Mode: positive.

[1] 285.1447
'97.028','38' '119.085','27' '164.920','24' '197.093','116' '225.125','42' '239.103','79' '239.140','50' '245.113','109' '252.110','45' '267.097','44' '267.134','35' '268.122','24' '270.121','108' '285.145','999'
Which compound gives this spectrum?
[M+H]+ of C13H20N2O5; a weak lead is CCC=NC1=C(OC)C(=NCC(=O)O)CC(O)(CO)C1 or something close to it. (p = 0.55). Retention time: 0.8 min.
Ranked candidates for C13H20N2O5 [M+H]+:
CCC=NC1=C(OC)C(=NCC(=O)O)CC(O)(CO)C1 34%
other 66%

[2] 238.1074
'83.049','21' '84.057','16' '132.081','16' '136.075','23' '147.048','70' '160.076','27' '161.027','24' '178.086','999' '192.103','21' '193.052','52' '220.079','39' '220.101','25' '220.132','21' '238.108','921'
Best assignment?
Likely formula C12H15NO4 ([M+H]+, ion C12H16NO4+). (p = 0.89). Retention time: 0.8 min.

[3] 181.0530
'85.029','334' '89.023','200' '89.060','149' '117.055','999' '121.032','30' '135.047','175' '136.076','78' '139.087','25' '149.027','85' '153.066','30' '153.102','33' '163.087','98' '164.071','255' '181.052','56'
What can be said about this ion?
Likely formula C6H12O4S ([M+H]+, ion C6H13O4S+). (p = 0.90). Retention time: 1.0 min.

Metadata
Source given for the study: Ocean Environmental Samples
Mass spectrometer: Q Exactive
Method: Q Exactive
Data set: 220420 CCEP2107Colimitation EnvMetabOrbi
Tags: Ocean
Repository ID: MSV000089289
